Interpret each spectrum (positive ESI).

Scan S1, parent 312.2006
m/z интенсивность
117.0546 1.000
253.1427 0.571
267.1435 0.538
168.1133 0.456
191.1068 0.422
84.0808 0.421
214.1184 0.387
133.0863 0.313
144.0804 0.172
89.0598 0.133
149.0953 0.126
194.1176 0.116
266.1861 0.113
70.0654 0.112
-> Precursor loses C2H7N to 267.1435. Low-mass fragments fit 89.0598 C4H9O2+, 84.0808 C5H10N+, 70.0654 C4H8N+. Commonly read as 84.0808 (lysine or pipecolate immonium), though other structures fit. No formula scored well. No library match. RT 130 s.

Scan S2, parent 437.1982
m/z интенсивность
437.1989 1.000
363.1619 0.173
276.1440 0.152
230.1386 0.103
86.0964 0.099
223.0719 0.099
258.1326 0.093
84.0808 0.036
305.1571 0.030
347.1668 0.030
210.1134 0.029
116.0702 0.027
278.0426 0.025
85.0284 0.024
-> Precursor loses C5H8O4 to 305.1571. Low-mass fragments fit 116.0702 C5H10NO2+, 86.0964 C5H12N+, 85.0284 C4H5O2+, 84.0808 C5H10N+. Commonly read as 86.0964 (leucine or isoleucine immonium), 84.0808 (lysine or pipecolate immonium), though other structures fit. No formula scored well. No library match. RT 140 s.

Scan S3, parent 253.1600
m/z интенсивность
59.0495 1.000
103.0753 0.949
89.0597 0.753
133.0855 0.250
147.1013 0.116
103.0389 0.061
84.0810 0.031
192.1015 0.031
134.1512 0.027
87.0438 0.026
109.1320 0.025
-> Low-mass fragments fit 59.0495 C3H7O+. No formula scored well. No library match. RT 129 s.

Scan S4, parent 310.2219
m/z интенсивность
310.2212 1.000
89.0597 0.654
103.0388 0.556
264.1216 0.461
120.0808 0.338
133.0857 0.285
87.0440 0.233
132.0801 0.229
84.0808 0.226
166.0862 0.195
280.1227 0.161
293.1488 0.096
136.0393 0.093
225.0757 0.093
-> Ion formula probably C14H32NO6+. RT 139 s.
Peaks: 84.0808: C5H10N+; 87.0440: C4H7O2+; 89.0597: C4H9O2+; 103.0388: C4H7O3+; 120.0808: C8H10N+; 132.0801: C9H10N+; 166.0862: C9H12NO2+; 310.2212: C14H32NO6+ precursor

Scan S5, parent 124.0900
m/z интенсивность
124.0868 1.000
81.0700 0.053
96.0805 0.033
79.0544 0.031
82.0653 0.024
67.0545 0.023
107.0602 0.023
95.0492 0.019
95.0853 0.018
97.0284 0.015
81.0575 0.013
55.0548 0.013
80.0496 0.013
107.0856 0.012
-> Low-mass fragments fit 107.0856 C8H11+, 95.0853 C7H11+, 95.0492 C6H7O+, 81.0700 C6H9+, 79.0544 C6H7+, 67.0545 C5H7+, 55.0548 C4H7+. No formula scored well. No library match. RT 142 s.

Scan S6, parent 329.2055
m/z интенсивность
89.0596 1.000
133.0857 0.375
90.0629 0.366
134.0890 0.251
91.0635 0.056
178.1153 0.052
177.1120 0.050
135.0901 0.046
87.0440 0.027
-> Low-mass fragments fit 89.0596 C4H9O2+. Commonly read as 89.0596 (polyethylene glycol unit), though other structures fit. No formula scored well. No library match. RT 136 s.

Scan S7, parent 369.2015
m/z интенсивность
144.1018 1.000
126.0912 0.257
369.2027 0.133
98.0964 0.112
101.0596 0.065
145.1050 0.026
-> Ranked ion formulas (unconfirmed): C18H29N2O6+ (90% of fragment height). If right, neutral C18H28N2O6, [M+H]+. Assuming C18H29N2O6+: fragments: 144.1018 C7H14NO2+, 126.0912 C7H12NO+, 101.0596 C5H9O2+, 98.0964 C6H12N+. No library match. RT 130 s.

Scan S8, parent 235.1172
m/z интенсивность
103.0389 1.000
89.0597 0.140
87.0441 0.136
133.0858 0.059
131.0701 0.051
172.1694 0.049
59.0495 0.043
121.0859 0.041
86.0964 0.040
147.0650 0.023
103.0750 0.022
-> Likely formula C10H18O6 ([M+H]+, ion C10H19O6+). RT 138 s.
Ranked candidates: 12% O=C1COCCOCCOCCOCCO1 as [M+H]+ (in silico); 5% O=C(CO)OCCOCCOCCOCCO as [M+H-H2O]+; 83% none of these
Peaks: 59.0495: C3H7O+; 87.0441: C4H7O2+; 89.0597: C4H9O2+; 103.0389: C4H7O3+; 121.0859: C5H13O3+; 131.0701: C6H11O3+

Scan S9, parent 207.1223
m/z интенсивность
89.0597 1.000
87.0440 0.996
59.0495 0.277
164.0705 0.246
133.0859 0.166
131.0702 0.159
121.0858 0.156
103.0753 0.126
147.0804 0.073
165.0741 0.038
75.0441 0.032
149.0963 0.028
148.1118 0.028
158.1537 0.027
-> Tentatively methyl 3-[2-(2-methoxyethoxy)ethoxy]propanoate, COCCOCCOCCC(=O)OC (C9H18O5, [M+H]+). RT 138 s.
Ranked candidates for C9H18O5 [M+H]+: 60% methyl 3-[2-(2-methoxyethoxy)ethoxy]propanoate, COCCOCCOCCC(=O)OC; 40% none of these
Peaks: 59.0495: C3H7O+; 87.0440: C4H7O2+; 89.0597: C4H9O2+; 103.0753: C5H11O2+; 121.0858: C5H13O3+; 131.0702: C6H11O3+

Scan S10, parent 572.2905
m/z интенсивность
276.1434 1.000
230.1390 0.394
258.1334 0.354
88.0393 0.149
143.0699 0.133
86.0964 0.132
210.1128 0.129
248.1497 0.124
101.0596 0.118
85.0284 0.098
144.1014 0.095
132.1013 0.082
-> Ion formula probably C24H46NO14+. RT 127 s.
Peaks: 85.0284: C4H5O2+; 86.0964: C5H12N+; 88.0393: C3H6NO2+; 101.0596: C5H9O2+; 132.1013: C6H14NO2+; 143.0699: C7H11O3+; 144.1014: C7H14NO2+; 210.1128: C11H16NO3+; 230.1390: C11H20NO4+; 248.1497: C11H22NO5+; 258.1334: C12H20NO5+; 276.1434: C12H22NO6+

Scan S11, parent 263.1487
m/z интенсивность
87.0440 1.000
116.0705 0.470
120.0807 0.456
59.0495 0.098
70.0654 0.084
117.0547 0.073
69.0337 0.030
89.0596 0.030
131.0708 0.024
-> Low-mass fragments fit 120.0807 C8H10N+, 117.0547 C5H9O3+, 116.0705 C5H10NO2+, 87.0440 C4H7O2+, 70.0654 C4H8N+, 59.0495 C3H7O+. Commonly read as 120.0807 (phenylalanine immonium), though other structures fit. No formula scored well. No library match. RT 126 s.

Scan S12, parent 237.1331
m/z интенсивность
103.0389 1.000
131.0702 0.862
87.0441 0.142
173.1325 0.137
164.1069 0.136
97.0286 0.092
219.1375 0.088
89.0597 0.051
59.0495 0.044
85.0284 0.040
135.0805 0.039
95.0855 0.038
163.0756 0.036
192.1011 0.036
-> [M+H]+ of C10H20O6, probably ethyl 2-[2-[2-(2-hydroxyethoxy)ethoxy]ethoxy]acetate, CCOC(=O)COCCOCCOCCO. Likely class: Carboxylic acids and derivatives. RT 143 s.
Ranked candidates for C10H20O6 [M+H]+: 71% ethyl 2-[2-[2-(2-hydroxyethoxy)ethoxy]ethoxy]acetate, CCOC(=O)COCCOCCOCCO; 29% none of these
Peaks: 59.0495: C3H7O+; 87.0441: C4H7O2+; 89.0597: C4H9O2+; 97.0286: C5H5O2+; 103.0389: C4H7O3+; 131.0702: C6H11O3+

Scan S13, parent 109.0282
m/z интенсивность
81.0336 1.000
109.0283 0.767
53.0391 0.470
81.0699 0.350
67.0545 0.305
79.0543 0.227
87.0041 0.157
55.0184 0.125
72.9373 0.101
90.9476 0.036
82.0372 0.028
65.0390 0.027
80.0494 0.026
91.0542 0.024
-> [M+H-H2O]+ of C6H6O3; a weak lead is 5-Hydroxymethyl-2-furancarboxaldehyde, O=Cc1ccc(CO)o1 or something close to it. RT 120 s.
Ranked candidates: 13% 5-Hydroxymethyl-2-furancarboxaldehyde, O=Cc1ccc(CO)o1 as [M+H-H2O]+; 4% 1,4-benzoquinone, O=C1C=CC(=O)C=C1 as [M+H]+; 83% none of these
Peaks: 53.0391: C4H5+; 55.0184: C3H3O+; 81.0336: C5H5O+; 109.0283: C6H5O2+ precursor

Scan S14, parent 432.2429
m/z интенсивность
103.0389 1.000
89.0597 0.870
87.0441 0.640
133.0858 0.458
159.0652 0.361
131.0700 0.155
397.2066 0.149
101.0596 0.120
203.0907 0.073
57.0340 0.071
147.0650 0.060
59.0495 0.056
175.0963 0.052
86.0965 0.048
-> Ion formula probably C17H38NO11+. RT 140 s.
Ranked candidates for C17H34O11 [M+NH4]+: 49% O=C(O)OCCOCCOCCOCCOCCOCCOCCOCCO; 51% none of these
Peaks: 57.0340: C3H5O+; 59.0495: C3H7O+; 87.0441: C4H7O2+; 89.0597: C4H9O2+; 101.0596: C5H9O2+; 103.0389: C4H7O3+; 131.0700: C6H11O3+; 147.0650: C6H11O4+; 159.0652: C7H11O4+; 175.0963: C8H15O4+; 203.0907: C9H15O5+; 397.2066: C17H33O10+

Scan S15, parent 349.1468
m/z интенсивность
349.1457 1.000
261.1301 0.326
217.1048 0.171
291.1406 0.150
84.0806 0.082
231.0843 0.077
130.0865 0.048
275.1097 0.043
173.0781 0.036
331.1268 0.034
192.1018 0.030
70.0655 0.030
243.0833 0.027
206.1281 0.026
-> Precursor loses C5H8O4 to 217.1048. Low-mass fragments fit 130.0865 C6H12NO2+, 84.0806 C5H10N+, 70.0655 C4H8N+. Commonly read as 84.0806 (lysine or pipecolate immonium), though other structures fit. No formula scored well. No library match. RT 130 s.

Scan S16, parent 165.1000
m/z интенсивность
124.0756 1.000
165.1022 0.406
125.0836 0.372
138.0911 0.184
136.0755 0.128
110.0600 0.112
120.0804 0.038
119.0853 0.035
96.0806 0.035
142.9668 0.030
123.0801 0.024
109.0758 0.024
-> Low-mass fragments fit 138.0911 C8H12NO+. No formula scored well. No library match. RT 130 s.

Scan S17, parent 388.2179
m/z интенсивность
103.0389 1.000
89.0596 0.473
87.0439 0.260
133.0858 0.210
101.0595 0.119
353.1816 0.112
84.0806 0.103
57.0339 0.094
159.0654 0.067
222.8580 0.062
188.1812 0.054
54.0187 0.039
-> Probably not a sample metabolite as such: magnesium adduct ion, MgC17H34NO7+. RT 118 s.

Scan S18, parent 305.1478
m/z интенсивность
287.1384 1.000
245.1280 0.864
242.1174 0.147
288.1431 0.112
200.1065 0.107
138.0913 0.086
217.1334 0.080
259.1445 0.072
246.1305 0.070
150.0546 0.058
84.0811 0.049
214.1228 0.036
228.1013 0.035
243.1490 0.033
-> Precursor loses H2O to 287.1384, C2H4O2 to 245.1280. Low-mass fragments fit 138.0913 C8H12NO+. No formula scored well. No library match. RT 128 s.

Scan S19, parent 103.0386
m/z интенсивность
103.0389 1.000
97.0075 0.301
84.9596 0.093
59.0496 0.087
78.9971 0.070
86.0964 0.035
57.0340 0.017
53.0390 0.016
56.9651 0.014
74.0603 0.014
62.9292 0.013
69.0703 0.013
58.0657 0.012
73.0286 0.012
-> Precursor loses CO2 to 59.0496. Low-mass fragments fit 59.0496 C3H7O+, 57.0340 C3H5O+, 53.0390 C4H5+. No formula scored well. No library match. RT 137 s.

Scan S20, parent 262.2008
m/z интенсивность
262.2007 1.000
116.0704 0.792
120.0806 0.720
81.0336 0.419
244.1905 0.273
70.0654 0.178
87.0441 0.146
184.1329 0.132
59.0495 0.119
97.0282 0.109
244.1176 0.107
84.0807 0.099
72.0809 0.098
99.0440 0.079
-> Likely formula C13H27NO4 ([M+H]+, ion C13H28NO4+). Likely class: Carboxylic acids and derivatives. RT 132 s.
Peaks: 59.0495: C3H7O+; 70.0654: C4H8N+; 72.0809: C4H10N+; 81.0336: C5H5O+; 84.0807: C5H10N+; 87.0441: C4H7O2+; 97.0282: C5H5O2+; 99.0440: C5H7O2+; 116.0704: C5H10NO2+; 120.0806: C8H10N+; 184.1329: C10H18NO2+; 244.1905: C13H26NO3+; 262.2007: C13H28NO4+ precursor

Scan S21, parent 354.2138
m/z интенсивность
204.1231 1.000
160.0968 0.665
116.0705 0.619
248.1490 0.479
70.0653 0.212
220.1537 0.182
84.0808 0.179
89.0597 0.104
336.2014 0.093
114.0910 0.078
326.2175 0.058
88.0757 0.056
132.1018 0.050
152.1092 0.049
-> Low-mass fragments fit 160.0968 C7H14NO3+, 132.1018 C6H14NO2+, 116.0705 C5H10NO2+, 114.0910 C6H12NO+, 89.0597 C4H9O2+, 88.0757 C4H10NO+, 84.0808 C5H10N+, 70.0653 C4H8N+. Commonly read as 84.0808 (lysine or pipecolate immonium), 70.0653 (proline immonium), though other structures fit. No formula scored well. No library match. RT 127 s.

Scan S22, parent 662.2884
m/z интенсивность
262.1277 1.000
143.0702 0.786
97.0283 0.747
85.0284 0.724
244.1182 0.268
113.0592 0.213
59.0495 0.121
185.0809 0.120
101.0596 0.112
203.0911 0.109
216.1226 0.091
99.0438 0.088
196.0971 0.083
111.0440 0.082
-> Low-mass fragments fit 143.0702 C7H11O3+, 113.0592 C6H9O2+, 111.0440 C6H7O2+, 101.0596 C5H9O2+, 99.0438 C5H7O2+, 97.0283 C5H5O2+, 85.0284 C4H5O2+, 59.0495 C3H7O+. Ranked ion formulas (unconfirmed): C36H44N3O7S+ (94% of fragment height). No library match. RT 131 s.

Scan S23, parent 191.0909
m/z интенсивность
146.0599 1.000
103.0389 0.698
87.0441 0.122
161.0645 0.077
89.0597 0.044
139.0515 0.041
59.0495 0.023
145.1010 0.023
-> The ion is C8H15O5+. A better scan would help confirm this. Some main peaks are unassigned, so the spectrum may be mixed. RT 140 s.

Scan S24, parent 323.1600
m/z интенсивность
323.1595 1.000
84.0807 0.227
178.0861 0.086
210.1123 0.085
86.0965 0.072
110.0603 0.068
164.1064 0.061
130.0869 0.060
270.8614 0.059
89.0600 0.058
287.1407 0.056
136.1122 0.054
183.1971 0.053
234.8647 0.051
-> Low-mass fragments fit 136.1122 C9H14N+, 110.0603 C6H8NO+, 89.0600 C4H9O2+, 86.0965 C5H12N+, 84.0807 C5H10N+. Commonly read as 89.0600 (polyethylene glycol unit), 86.0965 (leucine or isoleucine immonium), 84.0807 (lysine or pipecolate immonium), though other structures fit. Ranked ion formulas (unconfirmed): C16H23N2O5+ (62% of fragment height). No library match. RT 122 s.

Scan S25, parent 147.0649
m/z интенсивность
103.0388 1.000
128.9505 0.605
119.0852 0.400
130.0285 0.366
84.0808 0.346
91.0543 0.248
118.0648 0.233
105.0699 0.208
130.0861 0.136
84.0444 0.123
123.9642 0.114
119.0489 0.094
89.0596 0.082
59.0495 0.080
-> Low-mass fragments fit 103.0388 C4H7O3+, 89.0596 C4H9O2+, 84.0808 C5H10N+, 84.0444 C4H6NO+, 59.0495 C3H7O+. Commonly read as 84.0808 (lysine or pipecolate immonium), though other structures fit. No formula scored well. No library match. RT 118 s.

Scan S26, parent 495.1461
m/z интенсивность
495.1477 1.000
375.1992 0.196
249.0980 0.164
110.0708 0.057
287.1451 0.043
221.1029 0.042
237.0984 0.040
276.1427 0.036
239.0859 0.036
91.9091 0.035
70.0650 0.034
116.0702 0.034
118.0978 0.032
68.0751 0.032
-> Low-mass fragments fit 118.0978 C4H12N3O+, 116.0702 C5H10NO2+, 110.0708 C5H8N3+, 70.0650 C4H8N+. Commonly read as 110.0708 (histidine immonium), 70.0650 (proline immonium), though other structures fit. No formula scored well. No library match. RT 135 s.

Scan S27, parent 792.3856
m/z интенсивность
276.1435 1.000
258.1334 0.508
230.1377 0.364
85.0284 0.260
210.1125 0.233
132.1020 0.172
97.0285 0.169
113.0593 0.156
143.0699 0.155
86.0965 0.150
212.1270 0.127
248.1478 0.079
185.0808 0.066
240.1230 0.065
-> Low-mass fragments fit 143.0699 C7H11O3+, 132.1020 C6H14NO2+, 113.0593 C6H9O2+, 97.0285 C5H5O2+, 86.0965 C5H12N+, 85.0284 C4H5O2+. No formula scored well. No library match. RT 131 s.

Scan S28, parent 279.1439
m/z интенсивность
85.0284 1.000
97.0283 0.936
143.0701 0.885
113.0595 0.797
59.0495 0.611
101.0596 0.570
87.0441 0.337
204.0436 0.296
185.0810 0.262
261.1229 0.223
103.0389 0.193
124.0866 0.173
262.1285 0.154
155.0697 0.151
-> Low-mass fragments fit 143.0701 C7H11O3+, 124.0866 C6H10N3+, 113.0595 C6H9O2+, 103.0389 C4H7O3+, 101.0596 C5H9O2+, 87.0441 C4H7O2+, 85.0284 C4H5O2+, 59.0495 C3H7O+. Ranked ion formulas (unconfirmed): C12H23O7+ (72% of fragment height). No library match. RT 127 s.

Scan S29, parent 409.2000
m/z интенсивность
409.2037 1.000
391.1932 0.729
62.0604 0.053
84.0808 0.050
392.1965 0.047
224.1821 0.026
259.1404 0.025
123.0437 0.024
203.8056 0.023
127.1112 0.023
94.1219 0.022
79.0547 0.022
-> Low-mass fragments fit 84.0808 C5H10N+, 62.0604 C2H8NO+. No formula scored well. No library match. RT 141 s.

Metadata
Sample origin: Homo sapiens
Acquired on: Q Exactive
Extract: ethanol-water (9:1)
Time: visit 1
Material: stool
Method: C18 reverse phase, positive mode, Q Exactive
Treatment: baseline (normal sleep)
Study: ONR Primary - Stool
MassIVE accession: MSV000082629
